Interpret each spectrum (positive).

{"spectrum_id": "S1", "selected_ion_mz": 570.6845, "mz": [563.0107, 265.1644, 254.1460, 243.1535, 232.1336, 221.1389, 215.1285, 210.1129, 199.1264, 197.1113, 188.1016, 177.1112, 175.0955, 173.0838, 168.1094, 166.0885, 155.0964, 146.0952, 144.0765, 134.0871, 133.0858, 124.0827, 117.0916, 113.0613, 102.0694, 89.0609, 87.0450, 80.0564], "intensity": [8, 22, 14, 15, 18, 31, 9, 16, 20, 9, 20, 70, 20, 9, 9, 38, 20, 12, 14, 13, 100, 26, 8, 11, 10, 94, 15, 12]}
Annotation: Small ions: 117.0916 C6H13O2+. No formula scored well. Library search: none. tR 4.0 min.

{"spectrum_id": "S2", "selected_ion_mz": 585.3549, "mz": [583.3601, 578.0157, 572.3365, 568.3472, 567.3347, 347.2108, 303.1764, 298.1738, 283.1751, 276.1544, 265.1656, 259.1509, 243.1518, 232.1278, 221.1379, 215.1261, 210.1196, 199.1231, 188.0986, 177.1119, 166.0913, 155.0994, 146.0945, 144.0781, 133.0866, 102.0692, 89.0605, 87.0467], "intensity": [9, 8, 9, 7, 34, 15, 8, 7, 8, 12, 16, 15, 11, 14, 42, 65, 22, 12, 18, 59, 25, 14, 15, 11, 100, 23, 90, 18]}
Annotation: Small ions: 89.0605 C4H9O2+. No formula scored well. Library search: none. tR 4.0 min.

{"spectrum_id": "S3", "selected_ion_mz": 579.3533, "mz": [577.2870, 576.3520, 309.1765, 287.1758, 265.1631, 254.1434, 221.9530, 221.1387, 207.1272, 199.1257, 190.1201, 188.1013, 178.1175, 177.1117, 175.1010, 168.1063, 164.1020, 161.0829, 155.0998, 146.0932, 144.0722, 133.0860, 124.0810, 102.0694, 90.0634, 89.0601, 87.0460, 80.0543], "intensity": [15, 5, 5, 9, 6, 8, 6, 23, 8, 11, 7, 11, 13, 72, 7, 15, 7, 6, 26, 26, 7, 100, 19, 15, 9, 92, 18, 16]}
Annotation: Best ion formula, uncertain: C32H51O9+. A better scan would help confirm this. Estimated probability 0.86. tR 4.0 min.
Peak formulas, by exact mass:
m/z 265.1631 C12H25O6+

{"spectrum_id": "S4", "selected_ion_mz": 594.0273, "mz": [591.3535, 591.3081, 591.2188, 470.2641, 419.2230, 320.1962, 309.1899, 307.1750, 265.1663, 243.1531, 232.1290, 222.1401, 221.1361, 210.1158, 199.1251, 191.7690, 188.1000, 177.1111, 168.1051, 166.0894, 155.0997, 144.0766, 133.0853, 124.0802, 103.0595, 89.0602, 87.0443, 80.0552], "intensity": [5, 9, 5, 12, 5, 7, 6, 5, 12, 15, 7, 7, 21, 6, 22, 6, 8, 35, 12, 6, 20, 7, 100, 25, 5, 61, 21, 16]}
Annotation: Small ions: 89.0602 C4H9O2+, 87.0443 C4H7O2+. No formula scored well. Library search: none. tR 4.0 min.

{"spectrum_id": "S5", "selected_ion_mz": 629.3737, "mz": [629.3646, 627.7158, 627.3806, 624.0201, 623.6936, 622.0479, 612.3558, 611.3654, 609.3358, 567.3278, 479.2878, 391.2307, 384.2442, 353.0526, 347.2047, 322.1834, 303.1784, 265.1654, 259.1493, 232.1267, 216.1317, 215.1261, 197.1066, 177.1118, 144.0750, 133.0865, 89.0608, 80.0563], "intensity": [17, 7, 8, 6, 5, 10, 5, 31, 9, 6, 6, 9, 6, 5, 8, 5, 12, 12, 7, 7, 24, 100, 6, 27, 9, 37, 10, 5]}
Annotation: Best ion formula, uncertain: C29H57O14+. A better scan would help confirm this. tR 4.0 min.

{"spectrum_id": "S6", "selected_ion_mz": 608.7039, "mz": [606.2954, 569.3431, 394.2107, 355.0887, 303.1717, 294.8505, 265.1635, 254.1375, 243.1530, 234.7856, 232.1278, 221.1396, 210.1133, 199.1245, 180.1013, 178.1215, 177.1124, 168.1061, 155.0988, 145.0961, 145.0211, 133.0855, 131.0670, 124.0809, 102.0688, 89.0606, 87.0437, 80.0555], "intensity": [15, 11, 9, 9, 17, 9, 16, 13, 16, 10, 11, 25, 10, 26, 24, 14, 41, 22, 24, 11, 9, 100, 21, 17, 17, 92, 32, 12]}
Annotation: Small ions: 145.0961 C6H13N2O2+, 89.0606 C4H9O2+, 87.0437 C4H7O2+. No formula scored well. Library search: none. tR 4.1 min.

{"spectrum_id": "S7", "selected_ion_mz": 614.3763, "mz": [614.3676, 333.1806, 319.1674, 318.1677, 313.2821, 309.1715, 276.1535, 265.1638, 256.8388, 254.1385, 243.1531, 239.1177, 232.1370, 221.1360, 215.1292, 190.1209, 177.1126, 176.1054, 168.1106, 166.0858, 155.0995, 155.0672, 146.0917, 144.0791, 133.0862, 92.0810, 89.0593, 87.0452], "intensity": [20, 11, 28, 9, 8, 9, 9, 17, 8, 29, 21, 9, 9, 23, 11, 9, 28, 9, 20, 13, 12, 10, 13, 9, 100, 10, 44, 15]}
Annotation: Small ions: 146.0917 C5H12N3O2+, 89.0593 C4H9O2+. No formula scored well. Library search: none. tR 4.1 min.

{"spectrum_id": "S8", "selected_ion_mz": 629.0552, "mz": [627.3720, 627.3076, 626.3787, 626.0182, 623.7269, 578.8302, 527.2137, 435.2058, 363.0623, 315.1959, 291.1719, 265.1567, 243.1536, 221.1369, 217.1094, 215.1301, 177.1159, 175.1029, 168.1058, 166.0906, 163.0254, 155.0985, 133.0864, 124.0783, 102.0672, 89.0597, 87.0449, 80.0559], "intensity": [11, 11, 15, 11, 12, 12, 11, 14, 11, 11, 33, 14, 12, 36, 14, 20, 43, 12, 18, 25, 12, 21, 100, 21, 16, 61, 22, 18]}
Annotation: Small ions: 89.0597 C4H9O2+, 87.0449 C4H7O2+. No formula scored well. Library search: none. tR 4.1 min.

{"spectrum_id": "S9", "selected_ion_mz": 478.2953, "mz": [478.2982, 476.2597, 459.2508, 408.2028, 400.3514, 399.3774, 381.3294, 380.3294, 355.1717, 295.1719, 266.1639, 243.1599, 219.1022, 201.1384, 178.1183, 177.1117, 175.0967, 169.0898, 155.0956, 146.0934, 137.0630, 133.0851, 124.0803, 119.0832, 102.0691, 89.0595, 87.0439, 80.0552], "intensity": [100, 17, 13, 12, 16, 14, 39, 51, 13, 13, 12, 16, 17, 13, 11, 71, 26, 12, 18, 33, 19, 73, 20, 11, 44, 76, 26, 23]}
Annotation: Best ion formula, uncertain: C27H44NO4S+. A better scan would help confirm this. Estimated probability 0.65. tR 4.1 min.
Peak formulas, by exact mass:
m/z 478.2982 C27H44NO4S+ (precursor)
m/z 380.3294 C27H42N+ (H2O4S lost)
m/z 295.1719 C17H27O2S+
m/z 243.1599 C13H23O4+
m/z 219.1022 C13H15O3+
m/z 175.0967 C8H15O4+
m/z 137.0630 C5H13O2S+
m/z 87.0439 C4H7O2+

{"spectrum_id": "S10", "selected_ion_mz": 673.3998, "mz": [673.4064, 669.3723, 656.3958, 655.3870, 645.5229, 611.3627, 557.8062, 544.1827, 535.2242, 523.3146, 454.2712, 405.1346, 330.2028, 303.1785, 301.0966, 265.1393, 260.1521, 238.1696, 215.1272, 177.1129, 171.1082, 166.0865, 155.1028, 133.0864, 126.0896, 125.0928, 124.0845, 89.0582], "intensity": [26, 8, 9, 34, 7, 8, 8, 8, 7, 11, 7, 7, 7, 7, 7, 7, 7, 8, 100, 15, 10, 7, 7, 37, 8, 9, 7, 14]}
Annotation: Best ion formula, uncertain: C31H61O15+. A better scan would help confirm this. Estimated probability 0.75. tR 4.1 min.
Peak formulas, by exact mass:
m/z 673.4064 C31H61O15+ (precursor)
m/z 655.3870 C31H59O14+ (H2O lost)
m/z 611.3627 C29H55O13+ (C2H6O2 lost)
m/z 303.1785 C15H27O6+
m/z 215.1272 C11H19O4+
m/z 177.1129 C8H17O4+

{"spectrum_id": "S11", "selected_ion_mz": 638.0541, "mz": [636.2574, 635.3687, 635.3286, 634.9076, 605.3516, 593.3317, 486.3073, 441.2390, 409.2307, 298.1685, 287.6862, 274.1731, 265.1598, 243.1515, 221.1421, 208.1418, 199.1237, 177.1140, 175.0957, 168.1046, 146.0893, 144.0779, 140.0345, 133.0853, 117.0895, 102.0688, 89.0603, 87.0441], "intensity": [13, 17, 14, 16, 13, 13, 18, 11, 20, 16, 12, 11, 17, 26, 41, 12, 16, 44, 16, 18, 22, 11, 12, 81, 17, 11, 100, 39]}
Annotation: Small ions: 140.0345 C6H6NO3+, 89.0603 C4H9O2+, 87.0441 C4H7O2+. No formula scored well. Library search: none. tR 4.1 min.

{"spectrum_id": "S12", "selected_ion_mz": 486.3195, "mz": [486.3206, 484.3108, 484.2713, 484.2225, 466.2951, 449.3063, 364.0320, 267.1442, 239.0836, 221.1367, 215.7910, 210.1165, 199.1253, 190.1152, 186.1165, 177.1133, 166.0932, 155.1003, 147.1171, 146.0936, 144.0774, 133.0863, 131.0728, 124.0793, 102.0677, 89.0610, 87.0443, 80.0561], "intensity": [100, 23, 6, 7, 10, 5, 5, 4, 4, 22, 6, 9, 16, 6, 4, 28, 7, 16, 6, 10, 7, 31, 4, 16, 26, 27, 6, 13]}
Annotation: Best ion formula, uncertain: C29H44NO5+. A better scan would help confirm this. tR 4.1 min.

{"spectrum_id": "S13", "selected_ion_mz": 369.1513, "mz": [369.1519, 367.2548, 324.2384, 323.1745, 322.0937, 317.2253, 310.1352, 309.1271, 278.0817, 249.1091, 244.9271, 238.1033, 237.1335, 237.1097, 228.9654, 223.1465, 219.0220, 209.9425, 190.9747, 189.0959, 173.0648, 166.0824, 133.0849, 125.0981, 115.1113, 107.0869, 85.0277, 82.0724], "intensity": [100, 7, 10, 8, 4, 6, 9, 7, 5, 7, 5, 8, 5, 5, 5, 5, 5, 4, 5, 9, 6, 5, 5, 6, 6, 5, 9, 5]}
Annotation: Best ion formula, uncertain: C16H26NaO8+. tR 4.1 min.

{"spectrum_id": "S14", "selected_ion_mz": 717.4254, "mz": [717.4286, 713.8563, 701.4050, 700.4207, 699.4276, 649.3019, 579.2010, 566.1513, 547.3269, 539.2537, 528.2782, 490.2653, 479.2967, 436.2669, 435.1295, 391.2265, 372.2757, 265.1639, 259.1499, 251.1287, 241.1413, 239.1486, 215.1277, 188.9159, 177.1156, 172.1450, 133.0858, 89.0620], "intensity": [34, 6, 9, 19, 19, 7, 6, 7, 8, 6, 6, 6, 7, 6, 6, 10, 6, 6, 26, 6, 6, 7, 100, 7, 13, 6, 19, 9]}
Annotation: Best ion formula, uncertain: C33H65O16+. Estimated probability 0.59. tR 4.1 min.
Peak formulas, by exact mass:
m/z 717.4286 C33H65O16+ (precursor)
m/z 539.2537 C20H43O16+
m/z 391.2265 C26H31O3+
m/z 265.1639 C12H25O6+
m/z 251.1287 C14H19O4+
m/z 239.1486 C10H23O6+
m/z 215.1277 C11H19O4+

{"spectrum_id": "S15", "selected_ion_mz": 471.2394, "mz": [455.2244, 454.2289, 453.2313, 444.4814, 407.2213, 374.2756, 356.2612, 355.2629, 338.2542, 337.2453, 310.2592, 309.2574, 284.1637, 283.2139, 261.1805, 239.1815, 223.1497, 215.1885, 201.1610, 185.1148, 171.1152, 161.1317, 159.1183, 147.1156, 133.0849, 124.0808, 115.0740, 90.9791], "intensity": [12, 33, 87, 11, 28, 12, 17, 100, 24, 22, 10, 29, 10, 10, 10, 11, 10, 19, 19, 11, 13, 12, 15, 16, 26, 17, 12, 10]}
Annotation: The ion is C24H39O7S+. Some main peaks are unassigned, so the spectrum may be mixed. tR 4.1 min.

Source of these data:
Organism: Homo sapiens
Acquired on: maXis impact HD
Run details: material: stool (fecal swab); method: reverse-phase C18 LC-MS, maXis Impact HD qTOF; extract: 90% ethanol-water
Dataset: American Gut Phase 1 - Metabolomics
Accession: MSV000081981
